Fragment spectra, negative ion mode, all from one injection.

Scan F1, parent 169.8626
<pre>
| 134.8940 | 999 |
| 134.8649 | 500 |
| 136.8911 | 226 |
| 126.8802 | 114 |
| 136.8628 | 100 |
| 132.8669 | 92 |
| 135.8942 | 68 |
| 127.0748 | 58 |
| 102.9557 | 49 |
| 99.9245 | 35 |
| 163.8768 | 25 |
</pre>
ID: Likely inorganic or metal-containing ion. Eluted at 6.8 min. CE 40.

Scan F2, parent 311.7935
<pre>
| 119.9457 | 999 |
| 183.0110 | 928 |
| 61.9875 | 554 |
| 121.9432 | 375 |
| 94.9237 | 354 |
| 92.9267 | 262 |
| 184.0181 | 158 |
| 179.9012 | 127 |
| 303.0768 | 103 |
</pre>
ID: Likely inorganic or metal-containing ion. Eluted at 6.8 min. CE 40.

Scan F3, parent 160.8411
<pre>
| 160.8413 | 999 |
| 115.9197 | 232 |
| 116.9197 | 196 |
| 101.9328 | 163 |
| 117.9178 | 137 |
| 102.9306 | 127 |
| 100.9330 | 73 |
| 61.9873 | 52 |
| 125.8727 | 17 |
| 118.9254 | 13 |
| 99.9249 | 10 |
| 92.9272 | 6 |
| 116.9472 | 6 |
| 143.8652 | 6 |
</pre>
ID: Likely inorganic or metal-containing ion. Eluted at 6.8 min. CE 40.

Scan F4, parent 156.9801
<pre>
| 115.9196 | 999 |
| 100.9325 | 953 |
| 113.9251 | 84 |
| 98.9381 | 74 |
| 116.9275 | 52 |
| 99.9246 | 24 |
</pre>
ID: Likely inorganic or metal-containing ion. Eluted at 6.8 min. CE 40.

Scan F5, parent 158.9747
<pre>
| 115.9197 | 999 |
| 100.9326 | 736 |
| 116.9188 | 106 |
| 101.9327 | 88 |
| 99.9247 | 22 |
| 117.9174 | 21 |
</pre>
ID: Likely inorganic or metal-containing ion. Eluted at 6.8 min. CE 40.

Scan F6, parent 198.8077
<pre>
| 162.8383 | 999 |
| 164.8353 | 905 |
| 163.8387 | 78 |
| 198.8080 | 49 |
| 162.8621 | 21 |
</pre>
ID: Likely inorganic or metal-containing ion. Eluted at 6.8 min. CE 40.

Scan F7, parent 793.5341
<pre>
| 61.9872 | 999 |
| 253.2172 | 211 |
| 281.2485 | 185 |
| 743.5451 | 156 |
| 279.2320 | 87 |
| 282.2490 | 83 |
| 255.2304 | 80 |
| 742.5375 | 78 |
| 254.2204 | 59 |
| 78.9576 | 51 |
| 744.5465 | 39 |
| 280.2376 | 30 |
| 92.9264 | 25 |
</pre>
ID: Tentative composition C42H80ClNO8P-. The selected precursor is its M+1 isotope peak. Eluted at 6.8 min. CE 40.

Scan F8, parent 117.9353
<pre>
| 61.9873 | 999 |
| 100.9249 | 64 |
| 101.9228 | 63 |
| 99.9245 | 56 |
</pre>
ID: Likely inorganic or metal-containing ion. The spectrum may be mixed. Eluted at 6.8 min. CE 40.

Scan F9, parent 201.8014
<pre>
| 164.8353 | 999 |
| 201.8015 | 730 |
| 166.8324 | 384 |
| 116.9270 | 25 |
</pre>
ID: Likely inorganic or metal-containing ion. Eluted at 6.8 min. CE 40.

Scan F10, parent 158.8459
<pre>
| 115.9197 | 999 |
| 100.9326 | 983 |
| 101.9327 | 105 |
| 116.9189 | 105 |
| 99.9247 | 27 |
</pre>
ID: Likely inorganic or metal-containing ion. The spectrum may be mixed. Eluted at 6.8 min. CE 40.

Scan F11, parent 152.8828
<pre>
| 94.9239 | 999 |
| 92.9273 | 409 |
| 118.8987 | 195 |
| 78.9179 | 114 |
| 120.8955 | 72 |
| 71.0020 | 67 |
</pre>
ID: Likely inorganic or metal-containing ion. Eluted at 6.7 min. CE 40.

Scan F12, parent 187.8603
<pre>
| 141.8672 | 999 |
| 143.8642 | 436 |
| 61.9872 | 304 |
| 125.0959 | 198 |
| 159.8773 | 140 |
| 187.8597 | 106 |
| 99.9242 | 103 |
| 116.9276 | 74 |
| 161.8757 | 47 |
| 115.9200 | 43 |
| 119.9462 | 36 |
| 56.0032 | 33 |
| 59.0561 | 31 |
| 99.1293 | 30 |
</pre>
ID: Likely inorganic or metal-containing ion. Eluted at 6.7 min. CE 40.

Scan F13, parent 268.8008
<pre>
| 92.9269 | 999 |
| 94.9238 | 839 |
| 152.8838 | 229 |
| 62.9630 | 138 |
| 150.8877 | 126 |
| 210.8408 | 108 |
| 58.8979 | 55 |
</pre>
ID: Likely inorganic or metal-containing ion. Eluted at 6.8 min. CE 40.

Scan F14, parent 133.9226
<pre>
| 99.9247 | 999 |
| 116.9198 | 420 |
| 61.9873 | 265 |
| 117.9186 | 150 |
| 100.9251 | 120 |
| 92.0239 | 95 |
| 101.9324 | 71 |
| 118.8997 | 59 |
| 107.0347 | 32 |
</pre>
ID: Likely inorganic or metal-containing ion. Eluted at 6.8 min. CE 40.

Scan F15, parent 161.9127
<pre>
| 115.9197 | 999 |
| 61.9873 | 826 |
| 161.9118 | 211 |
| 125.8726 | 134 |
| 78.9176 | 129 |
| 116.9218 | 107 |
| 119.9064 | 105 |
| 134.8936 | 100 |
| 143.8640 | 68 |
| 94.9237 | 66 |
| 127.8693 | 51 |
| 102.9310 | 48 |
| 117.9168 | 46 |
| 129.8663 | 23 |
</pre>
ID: Likely inorganic or metal-containing ion. Eluted at 6.8 min. CE 40.

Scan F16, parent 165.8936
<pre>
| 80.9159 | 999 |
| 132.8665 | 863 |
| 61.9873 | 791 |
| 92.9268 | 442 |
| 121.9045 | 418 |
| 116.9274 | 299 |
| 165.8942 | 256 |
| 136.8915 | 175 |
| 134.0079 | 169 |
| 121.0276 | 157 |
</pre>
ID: Likely inorganic or metal-containing ion. Eluted at 6.8 min. CE 40.

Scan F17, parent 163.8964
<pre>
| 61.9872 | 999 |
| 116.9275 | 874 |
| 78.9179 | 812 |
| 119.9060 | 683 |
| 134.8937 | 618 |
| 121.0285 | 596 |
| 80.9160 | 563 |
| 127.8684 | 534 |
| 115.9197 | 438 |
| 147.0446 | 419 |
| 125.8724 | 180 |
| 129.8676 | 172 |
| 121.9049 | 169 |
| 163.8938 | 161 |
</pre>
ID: Likely inorganic or metal-containing ion. Eluted at 6.7 min. CE 40.

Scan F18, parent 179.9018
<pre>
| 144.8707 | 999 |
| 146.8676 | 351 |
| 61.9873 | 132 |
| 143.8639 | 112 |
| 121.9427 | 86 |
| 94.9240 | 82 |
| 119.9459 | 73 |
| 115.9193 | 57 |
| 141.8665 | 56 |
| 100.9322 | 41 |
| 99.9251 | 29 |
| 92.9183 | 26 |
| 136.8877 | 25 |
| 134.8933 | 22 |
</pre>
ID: Likely inorganic or metal-containing ion. The spectrum may be mixed. Eluted at 6.8 min. CE 40.

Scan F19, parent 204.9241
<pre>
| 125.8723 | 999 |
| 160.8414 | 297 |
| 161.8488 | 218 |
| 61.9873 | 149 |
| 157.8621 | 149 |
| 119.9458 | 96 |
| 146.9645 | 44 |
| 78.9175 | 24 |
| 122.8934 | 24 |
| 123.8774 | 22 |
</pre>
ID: Likely inorganic or metal-containing ion. Eluted at 6.8 min. CE 40.

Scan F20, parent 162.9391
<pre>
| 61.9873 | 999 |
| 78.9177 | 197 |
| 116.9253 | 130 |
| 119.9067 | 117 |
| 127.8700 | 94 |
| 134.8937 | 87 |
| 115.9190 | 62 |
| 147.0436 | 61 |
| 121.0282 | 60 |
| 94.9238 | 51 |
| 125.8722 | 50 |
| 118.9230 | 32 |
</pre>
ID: Likely inorganic or metal-containing ion. The spectrum may be mixed. Eluted at 6.8 min. CE 40.

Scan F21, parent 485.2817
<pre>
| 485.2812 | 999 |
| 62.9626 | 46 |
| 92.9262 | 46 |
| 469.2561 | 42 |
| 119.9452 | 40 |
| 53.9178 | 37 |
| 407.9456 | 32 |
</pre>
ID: Tentative composition C29H42O4P-. Eluted at 6.8 min. CE 40.

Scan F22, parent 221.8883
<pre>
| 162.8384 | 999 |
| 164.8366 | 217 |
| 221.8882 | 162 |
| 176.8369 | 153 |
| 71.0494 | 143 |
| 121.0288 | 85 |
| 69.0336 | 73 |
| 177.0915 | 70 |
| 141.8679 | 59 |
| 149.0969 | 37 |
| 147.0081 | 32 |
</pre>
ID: Likely inorganic or metal-containing ion. Eluted at 6.8 min. CE 40.

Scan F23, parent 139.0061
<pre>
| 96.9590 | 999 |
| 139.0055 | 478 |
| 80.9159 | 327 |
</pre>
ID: Likely formula C3H8O4S ([M-H]-, ion C3H7O4S-). Eluted at 6.8 min. CE 40.
Fragment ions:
139.0055 = C3H7O4S- (precursor)
96.9590 = HO4S- loss of C3H6
Candidates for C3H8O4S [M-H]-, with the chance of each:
propyl hydrogen sulfate, CCCOS(=O)(=O)O (10%)
propan-2-yl hydrogen sulfate, CC(C)OS(=O)(=O)O (8%)
something else (82%)

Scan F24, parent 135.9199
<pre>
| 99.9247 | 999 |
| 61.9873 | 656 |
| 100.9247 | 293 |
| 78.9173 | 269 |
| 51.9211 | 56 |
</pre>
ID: Likely inorganic or metal-containing ion. The spectrum may be mixed. Eluted at 6.8 min. CE 40.

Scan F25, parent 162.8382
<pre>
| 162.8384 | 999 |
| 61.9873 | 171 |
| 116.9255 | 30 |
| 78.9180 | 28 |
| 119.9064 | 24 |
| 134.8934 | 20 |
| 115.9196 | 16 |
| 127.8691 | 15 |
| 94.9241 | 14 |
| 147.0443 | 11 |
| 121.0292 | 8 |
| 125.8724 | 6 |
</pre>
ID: Likely inorganic or metal-containing ion. Eluted at 6.8 min. CE 40.

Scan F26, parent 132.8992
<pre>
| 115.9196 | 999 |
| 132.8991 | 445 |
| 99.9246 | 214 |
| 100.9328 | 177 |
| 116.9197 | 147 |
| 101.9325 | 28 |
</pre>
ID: Likely inorganic or metal-containing ion. The spectrum may be mixed. Eluted at 6.8 min. CE 40.

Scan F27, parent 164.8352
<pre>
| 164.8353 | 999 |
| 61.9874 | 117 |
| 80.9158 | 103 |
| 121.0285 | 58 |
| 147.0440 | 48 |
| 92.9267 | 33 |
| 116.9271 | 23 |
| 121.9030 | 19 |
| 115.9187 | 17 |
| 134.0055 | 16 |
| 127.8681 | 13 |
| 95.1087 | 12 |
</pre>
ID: Likely inorganic or metal-containing ion. Eluted at 6.8 min. CE 40.

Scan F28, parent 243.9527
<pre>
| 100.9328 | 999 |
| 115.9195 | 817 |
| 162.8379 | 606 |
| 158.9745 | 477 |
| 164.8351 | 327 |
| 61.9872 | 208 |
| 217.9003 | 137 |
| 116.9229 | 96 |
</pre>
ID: Likely inorganic or metal-containing ion. Eluted at 6.7 min. CE 40.

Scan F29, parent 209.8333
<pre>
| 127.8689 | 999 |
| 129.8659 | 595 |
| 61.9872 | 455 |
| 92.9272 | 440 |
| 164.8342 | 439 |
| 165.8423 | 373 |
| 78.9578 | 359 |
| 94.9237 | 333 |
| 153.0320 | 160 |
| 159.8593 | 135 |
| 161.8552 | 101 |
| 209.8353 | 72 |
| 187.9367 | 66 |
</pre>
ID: Likely inorganic or metal-containing ion. Eluted at 6.8 min. CE 40.

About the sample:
Source: Homo sapiens
Mass spectrometer: Thermo Orbitrap Exploris 120
This injection: method: negative ion mode, C18; material: whole blood; chromatography: Reversed phase; ACQUITY UPLC BEH C18 (100 x 2.1mm,1.7um)
Dataset: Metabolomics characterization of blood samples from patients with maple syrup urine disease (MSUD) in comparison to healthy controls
